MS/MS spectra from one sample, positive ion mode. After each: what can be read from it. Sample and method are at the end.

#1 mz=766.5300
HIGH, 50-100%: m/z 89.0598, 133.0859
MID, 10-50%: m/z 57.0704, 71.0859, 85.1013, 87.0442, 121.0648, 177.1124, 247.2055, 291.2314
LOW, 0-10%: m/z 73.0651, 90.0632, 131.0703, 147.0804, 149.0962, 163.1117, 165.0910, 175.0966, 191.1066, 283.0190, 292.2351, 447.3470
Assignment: [M+NH4]+ of C39H72O13; a weak lead is CCCCCCCCCc1ccc(OCCOCCOCCOCCOCCOCCOCCOCCOCCOCCOCCOCCO)cc1 or something close to it. RT 4.4 min.
Possible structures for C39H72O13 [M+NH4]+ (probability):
  CCCCCCCCCc1ccc(OCCOCCOCCOCCOCCOCCOCCOCCOCCOCCOCCOCCO)cc1 0.33
  CCCCCCC(C)(C)c1ccc(OCCOCCOCCOCCOCCOCCOCCOCCOCCOCCOCCOCCO)cc1 0.04
  other 0.63
Assigned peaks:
  m/z 291.2314 C19H31O2+
  m/z 247.2055 C17H27O+
  m/z 177.1124 C8H17O4+
  m/z 175.0966 C8H15O4+
  m/z 165.0910 C10H13O2+
  m/z 149.0962 C10H13O+
  m/z 147.0804 C10H11O+
  m/z 133.0859 C6H13O3+
  m/z 131.0703 C6H11O3+
  m/z 121.0648 C8H9O+
  m/z 89.0598 C4H9O2+
  m/z 87.0442 C4H7O2+
  m/z 85.1013 C6H13+
  m/z 71.0859 C5H11+
  m/z 57.0704 C4H9+

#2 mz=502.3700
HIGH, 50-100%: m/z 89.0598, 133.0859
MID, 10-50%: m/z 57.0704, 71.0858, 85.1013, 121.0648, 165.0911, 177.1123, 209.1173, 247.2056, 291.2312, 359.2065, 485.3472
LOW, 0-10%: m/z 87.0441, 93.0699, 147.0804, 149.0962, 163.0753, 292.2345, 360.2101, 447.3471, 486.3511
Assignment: [M+NH4]+ of C27H48O7; a weak lead is CCCCCCCCCc1ccc(OCCOCCOCCOCCOCCOCCO)cc1 or something close to it. Likely class: Benzene and substituted derivatives. RT 4.5 min.
Possible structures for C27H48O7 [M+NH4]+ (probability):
  CCCCCCC(C)(C)c1ccc(OCCOCCOCCOCCOCCOCCO)cc1 0.21
  CCCCCCCCCc1ccc(OCCOCCOCCOCCOCCOCCO)cc1 0.14
  other 0.65
Assigned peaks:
  m/z 485.3472 C27H49O7+ loss of NH3
  m/z 359.2065 C18H31O7+ loss of C9H21N
  m/z 247.2056 C17H27O+
  m/z 209.1173 C12H17O3+
  m/z 165.0911 C10H13O2+
  m/z 163.0753 C10H11O2+
  m/z 149.0962 C10H13O+
  m/z 147.0804 C10H11O+
  m/z 121.0648 C8H9O+
  m/z 93.0699 C7H9+
  m/z 87.0441 C4H7O2+
  m/z 85.1013 C6H13+
  m/z 71.0858 C5H11+
  m/z 57.0704 C4H9+

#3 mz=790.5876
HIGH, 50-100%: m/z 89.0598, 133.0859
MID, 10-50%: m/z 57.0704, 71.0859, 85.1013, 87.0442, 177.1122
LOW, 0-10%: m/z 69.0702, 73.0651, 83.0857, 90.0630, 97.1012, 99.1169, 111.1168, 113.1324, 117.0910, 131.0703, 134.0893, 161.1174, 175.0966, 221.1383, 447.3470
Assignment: C39H84NO14+; most likely C39H80O14 as [M+NH4]+. No structure assigned. RT 4.5 min.
Possible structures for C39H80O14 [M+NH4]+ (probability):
  CCCCCCCCCCCCCOCCOCCOCCOCCOCCOCCOCCOCCOCCOCCOCCOCCOCCO 0.26
  CC(C)CCCCCCCCCCOCCOCCOCCOCCOCCOCCOCCOCCOCCOCCOCCOCCOCCO 0.05
  other 0.69
Assigned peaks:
  m/z 177.1122 C8H17O4+
  m/z 133.0859 C6H13O3+
  m/z 131.0703 C6H11O3+
  m/z 117.0910 C6H13O2+
  m/z 89.0598 C4H9O2+
  m/z 87.0442 C4H7O2+
  m/z 85.1013 C6H13+
  m/z 73.0651 C4H9O+
  m/z 71.0859 C5H11+
  m/z 69.0702 C5H9+
  m/z 57.0704 C4H9+

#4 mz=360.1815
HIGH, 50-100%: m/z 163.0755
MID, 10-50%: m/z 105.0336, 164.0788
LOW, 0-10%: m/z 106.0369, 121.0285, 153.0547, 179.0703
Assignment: Tentatively Di(propylene glycol) dibenzoate, CC(COCC(C)OC(=O)c1ccccc1)OC(=O)c1ccccc1 (C20H22O5, [M+NH4]+). RT 4.4 min.
Possible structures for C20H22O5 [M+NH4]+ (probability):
  Di(propylene glycol) dibenzoate, CC(COCC(C)OC(=O)c1ccccc1)OC(=O)c1ccccc1 0.63
  2-(2-benzoyloxypropoxy)propyl benzoate, CC(COC(=O)c1ccccc1)OCC(C)OC(=O)c1ccccc1 0.14
  2-(1-benzoyloxypropan-2-yloxy)propyl benzoate, CC(COC(=O)c1ccccc1)OC(C)COC(=O)c1ccccc1 0.06
  3-(3-benzoyloxypropoxy)propyl benzoate, O=C(OCCCOCCCOC(=O)c1ccccc1)c1ccccc1 0.04
  other 0.13
Assigned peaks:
  m/z 163.0755 C10H11O2+ loss of C10H15NO3
  m/z 105.0336 C7H5O+

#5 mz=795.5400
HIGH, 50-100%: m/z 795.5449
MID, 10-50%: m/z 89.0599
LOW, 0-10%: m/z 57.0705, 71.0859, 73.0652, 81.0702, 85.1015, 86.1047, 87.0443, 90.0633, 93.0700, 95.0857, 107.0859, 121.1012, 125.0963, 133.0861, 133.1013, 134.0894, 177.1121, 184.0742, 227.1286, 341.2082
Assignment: Ion formula probably C39H80NaO14+. Another ion of the same compound would help confirm this. RT 4.5 min.
Assigned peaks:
  m/z 795.5449 C39H80NaO14+ precursor
  m/z 227.1286 C12H19O4+
  m/z 177.1121 C8H17O4+
  m/z 133.1013 C10H13+
  m/z 133.0861 C6H13O3+
  m/z 125.0963 C8H13O+
  m/z 121.1012 C9H13+
  m/z 107.0859 C8H11+
  m/z 95.0857 C7H11+
  m/z 93.0700 C7H9+
  m/z 89.0599 C4H9O2+
  m/z 87.0443 C4H7O2+
  m/z 85.1015 C6H13+
  m/z 81.0702 C6H9+
  m/z 73.0652 C4H9O+
  m/z 71.0859 C5H11+
  m/z 57.0705 C4H9+

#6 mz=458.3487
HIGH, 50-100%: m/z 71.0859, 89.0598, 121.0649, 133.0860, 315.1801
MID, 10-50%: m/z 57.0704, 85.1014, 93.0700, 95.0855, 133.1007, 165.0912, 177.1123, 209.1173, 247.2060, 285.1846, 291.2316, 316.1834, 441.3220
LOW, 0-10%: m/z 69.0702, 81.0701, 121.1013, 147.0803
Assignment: [M+NH4]+ of C25H44O6; a weak lead is CCCCCCCCCc1ccc(OCCOCCOCCOCCOCCO)cc1 or something close to it. Likely class: Benzene and substituted derivatives. RT 4.5 min.
Possible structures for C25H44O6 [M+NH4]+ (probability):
  CCCCCCC(C)(C)c1ccc(OCCOCCOCCOCCOCCO)cc1 0.28
  CCCCCCCCCc1ccc(OCCOCCOCCOCCOCCO)cc1 0.14
  other 0.58
Assigned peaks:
  m/z 441.3220 C25H45O6+ loss of NH3
  m/z 315.1801 C16H27O6+ loss of C9H21N
  m/z 247.2060 C17H27O+
  m/z 209.1173 C12H17O3+
  m/z 165.0912 C10H13O2+
  m/z 147.0803 C10H11O+
  m/z 133.1007 C10H13+
  m/z 121.1013 C9H13+
  m/z 121.0649 C8H9O+
  m/z 95.0855 C7H11+
  m/z 93.0700 C7H9+
  m/z 85.1014 C6H13+
  m/z 81.0701 C6H9+
  m/z 71.0859 C5H11+
  m/z 69.0702 C5H9+
  m/z 57.0704 C4H9+

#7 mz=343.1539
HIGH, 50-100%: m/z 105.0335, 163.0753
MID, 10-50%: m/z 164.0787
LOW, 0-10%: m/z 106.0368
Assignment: Tentatively Di(propylene glycol) dibenzoate, CC(COCC(C)OC(=O)c1ccccc1)OC(=O)c1ccccc1 (C20H22O5, [M+H]+). Likely class: Benzene and substituted derivatives. RT 4.4 min.
Possible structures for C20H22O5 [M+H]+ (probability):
  Di(propylene glycol) dibenzoate, CC(COCC(C)OC(=O)c1ccccc1)OC(=O)c1ccccc1 0.61
  2-(2-benzoyloxypropoxy)propyl benzoate, CC(COC(=O)c1ccccc1)OCC(C)OC(=O)c1ccccc1 0.11
  3-(3-benzoyloxypropoxy)propyl benzoate, O=C(OCCCOCCCOC(=O)c1ccccc1)c1ccccc1 0.10
  2-(1-benzoyloxypropan-2-yloxy)propyl benzoate, CC(COC(=O)c1ccccc1)OC(C)COC(=O)c1ccccc1 0.09
  other 0.09
Assigned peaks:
  m/z 163.0753 C10H11O2+ loss of C10H12O3
  m/z 105.0335 C7H5O+

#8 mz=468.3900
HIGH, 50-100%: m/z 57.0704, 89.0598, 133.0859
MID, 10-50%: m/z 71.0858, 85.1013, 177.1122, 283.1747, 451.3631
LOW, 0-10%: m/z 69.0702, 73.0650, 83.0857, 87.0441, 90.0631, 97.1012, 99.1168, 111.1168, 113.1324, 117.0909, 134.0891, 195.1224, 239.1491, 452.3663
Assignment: [M+NH4]+ of C24H50O7; a weak lead is Hexaethylene glycol monododecyl ether, CCCCCCCCCCCCOCCOCCOCCOCCOCCOCCO or something close to it. RT 4.4 min.
Possible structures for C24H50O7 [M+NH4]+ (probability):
  Hexaethylene glycol monododecyl ether, CCCCCCCCCCCCOCCOCCOCCOCCOCCOCCO 0.57
  other 0.43
Assigned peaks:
  m/z 451.3631 C24H51O7+ loss of NH3
  m/z 283.1747 C12H27O7+ loss of C12H27N
  m/z 111.1168 C8H15+
  m/z 99.1168 C7H15+
  m/z 97.1012 C7H13+
  m/z 85.1013 C6H13+
  m/z 83.0857 C6H11+
  m/z 71.0858 C5H11+
  m/z 69.0702 C5H9+
  m/z 57.0704 C4H9+

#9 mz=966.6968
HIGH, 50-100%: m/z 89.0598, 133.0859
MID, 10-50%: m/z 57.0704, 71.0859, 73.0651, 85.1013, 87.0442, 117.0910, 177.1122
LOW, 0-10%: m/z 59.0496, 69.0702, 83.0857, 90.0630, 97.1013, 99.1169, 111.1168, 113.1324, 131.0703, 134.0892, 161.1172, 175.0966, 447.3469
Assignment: [M+NH4]+ of C47H96O18; a weak lead is CCCCCCCCCCCCCOCCOCCOCCOCCOCCOCCOCCOCCOCCOCCOCCOCCOCCOCCOCCOCCOCCO or something close to it. RT 4.5 min.
Possible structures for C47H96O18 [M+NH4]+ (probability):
  CCCCCCCCCCCCCOCCOCCOCCOCCOCCOCCOCCOCCOCCOCCOCCOCCOCCOCCOCCOCCOCCO 0.28
  CC(C)CCCCCCCCCCOCCOCCOCCOCCOCCOCCOCCOCCOCCOCCOCCOCCOCCOCCOCCOCCOCCO 0.15
  other 0.57
Assigned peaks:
  m/z 447.3469 C28H47O4+
  m/z 177.1122 C8H17O4+
  m/z 133.0859 C6H13O3+
  m/z 131.0703 C6H11O3+
  m/z 117.0910 C6H13O2+
  m/z 89.0598 C4H9O2+
  m/z 87.0442 C4H7O2+
  m/z 85.1013 C6H13+
  m/z 73.0651 C4H9O+
  m/z 71.0859 C5H11+
  m/z 69.0702 C5H9+
  m/z 59.0496 C3H7O+
  m/z 57.0704 C4H9+

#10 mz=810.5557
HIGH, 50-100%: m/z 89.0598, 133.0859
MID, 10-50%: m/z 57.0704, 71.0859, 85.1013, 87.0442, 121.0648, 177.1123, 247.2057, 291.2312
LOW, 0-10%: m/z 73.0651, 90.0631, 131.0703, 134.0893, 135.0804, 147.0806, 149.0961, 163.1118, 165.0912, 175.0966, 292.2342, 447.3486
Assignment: [M+NH4]+ of C41H76O14; a weak lead is CCCCCCCCCc1ccc(OCCOCCOCCOCCOCCOCCOCCOCCOCCOCCOCCOCCOCCO)cc1 or something close to it. RT 4.4 min.
Possible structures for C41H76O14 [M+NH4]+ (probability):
  CCCCCCCCCc1ccc(OCCOCCOCCOCCOCCOCCOCCOCCOCCOCCOCCOCCOCCO)cc1 0.23
  CCCCCCC(C)(C)c1ccc(OCCOCCOCCOCCOCCOCCOCCOCCOCCOCCOCCOCCOCCO)cc1 0.05
  CCC(C)CCC(CC)c1ccc(OCCOCCOCCOCCOCCOCCOCCOCCOCCOCCOCCOCCOCCO)cc1 0.05
  CCCCCC(C)(CC)c1ccc(OCCOCCOCCOCCOCCOCCOCCOCCOCCOCCOCCOCCOCCO)cc1 0.03
  other 0.64
Assigned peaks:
  m/z 291.2312 C19H31O2+
  m/z 247.2057 C17H27O+
  m/z 177.1123 C8H17O4+
  m/z 175.0966 C8H15O4+
  m/z 165.0912 C10H13O2+
  m/z 163.1118 C11H15O+
  m/z 149.0961 C10H13O+
  m/z 147.0806 C10H11O+
  m/z 133.0859 C6H13O3+
  m/z 131.0703 C6H11O3+
  m/z 121.0648 C8H9O+
  m/z 89.0598 C4H9O2+
  m/z 87.0442 C4H7O2+
  m/z 85.1013 C6H13+
  m/z 71.0859 C5H11+
  m/z 57.0704 C4H9+

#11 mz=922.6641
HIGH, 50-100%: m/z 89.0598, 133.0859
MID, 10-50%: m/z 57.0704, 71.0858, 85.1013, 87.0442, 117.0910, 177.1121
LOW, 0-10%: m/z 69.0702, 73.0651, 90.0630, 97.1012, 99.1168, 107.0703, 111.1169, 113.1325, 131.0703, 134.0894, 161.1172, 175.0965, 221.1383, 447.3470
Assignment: [M+NH4]+ of C45H92O17; a weak lead is CCCCCCCCCCCCCOCCOCCOCCOCCOCCOCCOCCOCCOCCOCCOCCOCCOCCOCCOCCOCCO or something close to it. RT 4.5 min.
Possible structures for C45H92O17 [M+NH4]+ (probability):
  CCCCCCCCCCCCCOCCOCCOCCOCCOCCOCCOCCOCCOCCOCCOCCOCCOCCOCCOCCOCCO 0.33
  CC(C)CCCCCCCCCCOCCOCCOCCOCCOCCOCCOCCOCCOCCOCCOCCOCCOCCOCCOCCOCCO 0.09
  other 0.58
Assigned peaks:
  m/z 177.1121 C8H17O4+
  m/z 133.0859 C6H13O3+
  m/z 131.0703 C6H11O3+
  m/z 117.0910 C6H13O2+
  m/z 111.1169 C8H15+
  m/z 99.1168 C7H15+
  m/z 89.0598 C4H9O2+
  m/z 87.0442 C4H7O2+
  m/z 85.1013 C6H13+
  m/z 73.0651 C4H9O+
  m/z 71.0858 C5H11+
  m/z 69.0702 C5H9+
  m/z 57.0704 C4H9+

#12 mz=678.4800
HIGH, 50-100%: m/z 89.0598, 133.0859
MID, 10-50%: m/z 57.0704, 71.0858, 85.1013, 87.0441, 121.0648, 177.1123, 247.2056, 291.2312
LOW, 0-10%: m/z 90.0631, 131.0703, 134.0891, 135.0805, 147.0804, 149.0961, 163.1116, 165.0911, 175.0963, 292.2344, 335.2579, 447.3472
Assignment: [M+NH4]+ of C35H64O11; a weak lead is CCCCCCCCCc1ccc(OCCOCCOCCOCCOCCOCCOCCOCCOCCOCCO)cc1 or something close to it. RT 4.5 min.
Possible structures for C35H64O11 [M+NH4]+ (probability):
  CCCCCCCCCc1ccc(OCCOCCOCCOCCOCCOCCOCCOCCOCCOCCO)cc1 0.18
  CCCCCCC(C)(C)c1ccc(OCCOCCOCCOCCOCCOCCOCCOCCOCCOCCO)cc1 0.14
  CC(C)CC(C)CC(C)c1ccc(OCCOCCOCCOCCOCCOCCOCCOCCOCCOCCO)cc1 0.06
  other 0.62
Assigned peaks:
  m/z 291.2312 C19H31O2+
  m/z 247.2056 C17H27O+
  m/z 177.1123 C8H17O4+
  m/z 175.0963 C8H15O4+
  m/z 165.0911 C10H13O2+
  m/z 149.0961 C10H13O+
  m/z 147.0804 C10H11O+
  m/z 133.0859 C6H13O3+
  m/z 131.0703 C6H11O3+
  m/z 121.0648 C8H9O+
  m/z 89.0598 C4H9O2+
  m/z 87.0441 C4H7O2+
  m/z 85.1013 C6H13+
  m/z 71.0858 C5H11+
  m/z 57.0704 C4H9+

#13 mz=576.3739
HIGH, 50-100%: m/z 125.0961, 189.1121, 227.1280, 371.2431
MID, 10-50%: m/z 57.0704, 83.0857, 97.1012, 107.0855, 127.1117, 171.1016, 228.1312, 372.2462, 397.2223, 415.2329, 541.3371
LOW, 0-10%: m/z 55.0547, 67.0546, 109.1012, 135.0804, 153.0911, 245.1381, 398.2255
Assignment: Ion formula probably C29H54NO10+. RT 4.4 min.
Assigned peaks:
  m/z 541.3371 C29H49O9+ loss of H2O + NH3
  m/z 415.2329 C21H35O8+ loss of C8H19NO2
  m/z 371.2431 C20H35O6+
  m/z 245.1381 C12H21O5+
  m/z 227.1280 C12H19O4+
  m/z 189.1121 C9H17O4+
  m/z 171.1016 C9H15O3+
  m/z 153.0911 C9H13O2+
  m/z 135.0804 C9H11O+
  m/z 127.1117 C8H15O+
  m/z 125.0961 C8H13O+
  m/z 109.1012 C8H13+
  m/z 107.0855 C8H11+
  m/z 97.1012 C7H13+
  m/z 83.0857 C6H11+
  m/z 67.0546 C5H7+
  m/z 57.0704 C4H9+
  m/z 55.0547 C4H7+

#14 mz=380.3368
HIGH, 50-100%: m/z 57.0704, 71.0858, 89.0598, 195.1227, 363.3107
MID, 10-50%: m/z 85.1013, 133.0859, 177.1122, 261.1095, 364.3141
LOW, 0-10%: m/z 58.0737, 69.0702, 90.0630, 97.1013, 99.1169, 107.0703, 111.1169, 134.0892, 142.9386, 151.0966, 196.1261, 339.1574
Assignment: [M+NH4]+ of C20H42O5; probably 3,6,9,12-Tetraoxatetracosan-1-ol, CCCCCCCCCCCCOCCOCCOCCOCCO or a near isomer. Likely class: Organooxygen compounds. RT 4.4 min.
Possible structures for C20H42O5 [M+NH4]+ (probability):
  3,6,9,12-Tetraoxatetracosan-1-ol, CCCCCCCCCCCCOCCOCCOCCOCCO 0.78
  2-[2-[2-[2-(5-methylundecoxy)ethoxy]ethoxy]ethoxy]ethanol, CCCCCCC(C)CCCCOCCOCCOCCOCCO 0.05
  other 0.17
Assigned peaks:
  m/z 363.3107 C20H43O5+ loss of NH3
  m/z 195.1227 C8H19O5+ loss of C12H27N
  m/z 151.0966 C6H15O4+
  m/z 107.0703 C4H11O3+
  m/z 99.1169 C7H15+
  m/z 97.1013 C7H13+
  m/z 85.1013 C6H13+
  m/z 71.0858 C5H11+
  m/z 57.0704 C4H9+

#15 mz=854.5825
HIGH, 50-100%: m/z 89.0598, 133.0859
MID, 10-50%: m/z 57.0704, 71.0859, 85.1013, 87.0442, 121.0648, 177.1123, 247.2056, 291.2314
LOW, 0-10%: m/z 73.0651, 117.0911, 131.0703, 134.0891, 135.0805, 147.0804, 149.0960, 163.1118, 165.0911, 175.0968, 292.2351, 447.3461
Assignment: [M+NH4]+ of C43H80O15; a weak lead is CCCCCCCCCc1ccc(OCCOCCOCCOCCOCCOCCOCCOCCOCCOCCOCCOCCOCCOCCO)cc1 or something close to it. Likely class: Phenol ethers. RT 4.4 min.
Possible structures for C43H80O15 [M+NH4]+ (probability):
  CCCCCCCCCc1ccc(OCCOCCOCCOCCOCCOCCOCCOCCOCCOCCOCCOCCOCCOCCO)cc1 0.33
  CCC(C)CCC(CC)c1ccc(OCCOCCOCCOCCOCCOCCOCCOCCOCCOCCOCCOCCOCCOCCO)cc1 0.06
  CCCCCCC(C)(C)c1ccc(OCCOCCOCCOCCOCCOCCOCCOCCOCCOCCOCCOCCOCCOCCO)cc1 0.04
  other 0.57
Assigned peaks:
  m/z 291.2314 C19H31O2+
  m/z 247.2056 C17H27O+
  m/z 177.1123 C8H17O4+
  m/z 175.0968 C8H15O4+
  m/z 165.0911 C10H13O2+
  m/z 149.0960 C10H13O+
  m/z 147.0804 C10H11O+
  m/z 133.0859 C6H13O3+
  m/z 131.0703 C6H11O3+
  m/z 121.0648 C8H9O+
  m/z 89.0598 C4H9O2+
  m/z 87.0442 C4H7O2+
  m/z 85.1013 C6H13+
  m/z 73.0651 C4H9O+
  m/z 71.0859 C5H11+
  m/z 57.0704 C4H9+

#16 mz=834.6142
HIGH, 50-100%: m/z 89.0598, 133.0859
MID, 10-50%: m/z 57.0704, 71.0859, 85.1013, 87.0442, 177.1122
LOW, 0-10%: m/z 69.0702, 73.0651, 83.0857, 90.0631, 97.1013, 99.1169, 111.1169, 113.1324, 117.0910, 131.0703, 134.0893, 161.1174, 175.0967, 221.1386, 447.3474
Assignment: C41H88NO15+; most likely C41H84O15 as [M+NH4]+. No structure assigned. Likely class: Organooxygen compounds. RT 4.5 min.
Possible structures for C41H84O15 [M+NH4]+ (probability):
  CCCCCCCCCCCCCOCCOCCOCCOCCOCCOCCOCCOCCOCCOCCOCCOCCOCCOCCO 0.28
  CC(C)CCCCCCCCCCOCCOCCOCCOCCOCCOCCOCCOCCOCCOCCOCCOCCOCCOCCO 0.06
  other 0.66
Assigned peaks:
  m/z 177.1122 C8H17O4+
  m/z 133.0859 C6H13O3+
  m/z 131.0703 C6H11O3+
  m/z 117.0910 C6H13O2+
  m/z 111.1169 C8H15+
  m/z 99.1169 C7H15+
  m/z 89.0598 C4H9O2+
  m/z 87.0442 C4H7O2+
  m/z 85.1013 C6H13+
  m/z 73.0651 C4H9O+
  m/z 71.0859 C5H11+
  m/z 69.0702 C5H9+
  m/z 57.0704 C4H9+

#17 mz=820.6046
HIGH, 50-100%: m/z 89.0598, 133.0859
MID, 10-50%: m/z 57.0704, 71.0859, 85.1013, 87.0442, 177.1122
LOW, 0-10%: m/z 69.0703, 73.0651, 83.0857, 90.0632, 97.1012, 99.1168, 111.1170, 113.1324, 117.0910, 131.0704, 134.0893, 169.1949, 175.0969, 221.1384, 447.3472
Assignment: Ion formula probably C40H86NO15+. This scan alone may not settle the call. RT 4.4 min.
Possible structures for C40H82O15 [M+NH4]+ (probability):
  CCCCCCCCCCCCOCCOCCOCCOCCOCCOCCOCCOCCOCCOCCOCCOCCOCCOCCO 0.25
  other 0.75
Assigned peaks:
  m/z 447.3472 C28H47O4+
  m/z 177.1122 C8H17O4+
  m/z 133.0859 C6H13O3+
  m/z 131.0704 C6H11O3+
  m/z 117.0910 C6H13O2+
  m/z 99.1168 C7H15+
  m/z 97.1012 C7H13+
  m/z 89.0598 C4H9O2+
  m/z 87.0442 C4H7O2+
  m/z 85.1013 C6H13+
  m/z 73.0651 C4H9O+
  m/z 71.0859 C5H11+
  m/z 69.0703 C5H9+
  m/z 57.0704 C4H9+

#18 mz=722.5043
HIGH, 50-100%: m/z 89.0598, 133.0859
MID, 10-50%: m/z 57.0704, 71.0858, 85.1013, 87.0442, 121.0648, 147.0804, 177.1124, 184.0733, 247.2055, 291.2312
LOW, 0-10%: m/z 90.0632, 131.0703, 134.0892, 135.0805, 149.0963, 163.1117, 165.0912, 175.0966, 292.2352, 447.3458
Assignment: [M+NH4]+ of C37H68O12; a weak lead is CCCCCCCCCc1ccc(OCCOCCOCCOCCOCCOCCOCCOCCOCCOCCOCCO)cc1 or something close to it. Likely class: Phenol ethers. RT 4.5 min.
Possible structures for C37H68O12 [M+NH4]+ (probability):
  CCCCCCCCCc1ccc(OCCOCCOCCOCCOCCOCCOCCOCCOCCOCCOCCO)cc1 0.37
  CCCCCCC(C)(C)c1ccc(OCCOCCOCCOCCOCCOCCOCCOCCOCCOCCOCCO)cc1 0.11
  CCC(C)CCC(CC)c1ccc(OCCOCCOCCOCCOCCOCCOCCOCCOCCOCCOCCO)cc1 0.06
  other 0.46
Assigned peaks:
  m/z 291.2312 C19H31O2+
  m/z 247.2055 C17H27O+
  m/z 184.0733 C9H12O4+•
  m/z 177.1124 C8H17O4+
  m/z 165.0912 C10H13O2+
  m/z 163.1117 C11H15O+
  m/z 149.0963 C10H13O+
  m/z 147.0804 C10H11O+
  m/z 135.0805 C9H11O+
  m/z 133.0859 C6H13O3+
  m/z 131.0703 C6H11O3+
  m/z 121.0648 C8H9O+
  m/z 89.0598 C4H9O2+
  m/z 87.0442 C4H7O2+
  m/z 85.1013 C6H13+
  m/z 71.0858 C5H11+
  m/z 57.0704 C4H9+

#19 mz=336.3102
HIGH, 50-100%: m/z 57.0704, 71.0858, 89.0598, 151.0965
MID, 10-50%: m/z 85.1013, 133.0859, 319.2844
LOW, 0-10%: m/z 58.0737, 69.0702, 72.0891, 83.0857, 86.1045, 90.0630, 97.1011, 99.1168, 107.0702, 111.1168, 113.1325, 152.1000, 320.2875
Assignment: [M+NH4]+ of C18H38O4; probably Triethylene Glycol Monododecyl Ether, CCCCCCCCCCCCOCCOCCOCCO or a near isomer. RT 4.4 min.
Possible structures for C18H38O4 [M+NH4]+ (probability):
  Triethylene Glycol Monododecyl Ether, CCCCCCCCCCCCOCCOCCOCCO 0.79
  2-[2-[2-(10-methylundecoxy)ethoxy]ethoxy]ethanol, CC(C)CCCCCCCCCOCCOCCOCCO 0.03
  other 0.18
Assigned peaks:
  m/z 319.2844 C18H39O4+ loss of NH3
  m/z 151.0965 C6H15O4+ loss of C12H27N
  m/z 107.0702 C4H11O3+
  m/z 99.1168 C7H15+
  m/z 85.1013 C6H13+
  m/z 71.0858 C5H11+
  m/z 57.0704 C4H9+

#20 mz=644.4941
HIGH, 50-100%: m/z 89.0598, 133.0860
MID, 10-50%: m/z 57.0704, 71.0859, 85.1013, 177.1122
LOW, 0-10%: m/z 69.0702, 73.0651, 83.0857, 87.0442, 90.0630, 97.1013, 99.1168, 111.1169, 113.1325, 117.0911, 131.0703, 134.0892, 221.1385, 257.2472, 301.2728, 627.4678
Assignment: [M+NH4]+ of C32H66O11; a weak lead is CCCCCCCCCCCCOCCOCCOCCOCCOCCOCCOCCOCCOCCOCCO or something close to it. Likely class: Organooxygen compounds. RT 4.4 min.
Possible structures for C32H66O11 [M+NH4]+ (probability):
  CCCCCCCCCCCCOCCOCCOCCOCCOCCOCCOCCOCCOCCOCCO 0.54
  other 0.46
Assigned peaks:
  m/z 177.1122 C8H17O4+
  m/z 133.0860 C6H13O3+
  m/z 117.0911 C6H13O2+
  m/z 111.1169 C8H15+
  m/z 99.1168 C7H15+
  m/z 97.1013 C7H13+
  m/z 89.0598 C4H9O2+
  m/z 87.0442 C4H7O2+
  m/z 85.1013 C6H13+
  m/z 73.0651 C4H9O+
  m/z 71.0859 C5H11+
  m/z 69.0702 C5H9+
  m/z 57.0704 C4H9+

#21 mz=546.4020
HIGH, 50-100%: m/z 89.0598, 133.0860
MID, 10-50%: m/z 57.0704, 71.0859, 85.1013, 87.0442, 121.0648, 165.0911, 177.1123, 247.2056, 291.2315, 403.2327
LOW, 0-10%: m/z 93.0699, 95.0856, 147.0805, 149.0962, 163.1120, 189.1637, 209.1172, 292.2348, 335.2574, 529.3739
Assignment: Tentatively CCCCCCCCCc1ccc(OCCOCCOCCOCCOCCOCCOCCO)cc1 (C29H52O8, [M+NH4]+). RT 4.5 min.
Possible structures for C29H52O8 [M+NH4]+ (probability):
  CCCCCCCCCc1ccc(OCCOCCOCCOCCOCCOCCOCCO)cc1 0.54
  CCCCCCC(C)(C)c1ccc(OCCOCCOCCOCCOCCOCCOCCO)cc1 0.09
  CCC(C)CCC(CC)c1ccc(OCCOCCOCCOCCOCCOCCOCCO)cc1 0.04
  other 0.33
Assigned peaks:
  m/z 529.3739 C29H53O8+ loss of NH3
  m/z 403.2327 C20H35O8+ loss of C9H21N
  m/z 291.2315 C19H31O2+
  m/z 247.2056 C17H27O+
  m/z 209.1172 C12H17O3+
  m/z 189.1637 C14H21+
  m/z 165.0911 C10H13O2+
  m/z 149.0962 C10H13O+
  m/z 147.0805 C10H11O+
  m/z 121.0648 C8H9O+
  m/z 95.0856 C7H11+
  m/z 93.0699 C7H9+
  m/z 87.0442 C4H7O2+
  m/z 85.1013 C6H13+
  m/z 71.0859 C5H11+
  m/z 57.0704 C4H9+

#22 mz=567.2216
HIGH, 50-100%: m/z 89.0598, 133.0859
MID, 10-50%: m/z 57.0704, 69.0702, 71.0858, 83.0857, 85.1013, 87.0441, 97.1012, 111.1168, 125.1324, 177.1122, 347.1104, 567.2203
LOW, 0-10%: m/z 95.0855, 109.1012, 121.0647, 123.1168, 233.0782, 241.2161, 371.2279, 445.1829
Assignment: C29H36NaO10+; most likely C29H36O10 as [M+Na]+. No structure assigned. RT 4.4 min.
Possible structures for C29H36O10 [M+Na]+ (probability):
  10-Deacetylbaccatin III, CC(=O)OC12COC1CC(O)C1(C)C(=O)C(O)C3=C(C)C(O)CC(O)(C(OC(=O)c4ccccc4)C21)C3(C)C 0.15
  other 0.85
Assigned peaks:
  m/z 567.2203 C29H36NaO10+ precursor
  m/z 241.2161 C15H29O2+
  m/z 233.0782 C11H14NaO4+
  m/z 177.1122 C8H17O4+
  m/z 133.0859 C6H13O3+
  m/z 125.1324 C9H17+
  m/z 123.1168 C9H15+
  m/z 121.0647 C8H9O+
  m/z 111.1168 C8H15+
  m/z 109.1012 C8H13+
  m/z 97.1012 C7H13+
  m/z 95.0855 C7H11+
  m/z 89.0598 C4H9O2+
  m/z 87.0441 C4H7O2+
  m/z 85.1013 C6H13+
  m/z 83.0857 C6H11+
  m/z 71.0858 C5H11+
  m/z 69.0702 C5H9+
  m/z 57.0704 C4H9+

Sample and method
Species: Homo sapiens
MS platform: Q Exactive
Material: oral cavity swab
Method: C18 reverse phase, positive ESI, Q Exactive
Extract: ethanol-water (9:1)
Time: day 6
Keywords: SEED, untargeted metabolomics, fecal
Repository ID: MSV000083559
